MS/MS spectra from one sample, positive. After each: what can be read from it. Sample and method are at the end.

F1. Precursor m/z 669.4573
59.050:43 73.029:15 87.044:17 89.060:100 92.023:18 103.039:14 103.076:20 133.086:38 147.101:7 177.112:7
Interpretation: By mass alone: 133.086 C6H13O3+, 103.076 C5H11O2+, 103.039 C4H7O3+, 89.060 C4H9O2+, 87.044 C4H7O2+, 73.029 C3H5O2+. Possible markers: 133.086 (polyethylene glycol unit), 89.060 (polyethylene glycol unit). Retention time: 1.7 min.

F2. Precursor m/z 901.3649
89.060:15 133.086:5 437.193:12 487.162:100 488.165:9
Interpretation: By mass alone: 133.086 C6H13O3+, 89.060 C4H9O2+. Retention time: 2.2 min.

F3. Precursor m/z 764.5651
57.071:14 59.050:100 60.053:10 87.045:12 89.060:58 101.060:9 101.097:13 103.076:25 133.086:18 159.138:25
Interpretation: By mass alone: 159.138 C9H19O2+, 133.086 C6H13O3+, 103.076 C5H11O2+, 101.097 C6H13O+, 101.060 C5H9O2+, 89.060 C4H9O2+, 87.045 C4H7O2+. Possible markers: 133.086 (polyethylene glycol unit), 89.060 (polyethylene glycol unit). Retention time: 2.4 min.

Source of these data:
Species: Homo sapiens
Instrument: Q-Exactive MS
Study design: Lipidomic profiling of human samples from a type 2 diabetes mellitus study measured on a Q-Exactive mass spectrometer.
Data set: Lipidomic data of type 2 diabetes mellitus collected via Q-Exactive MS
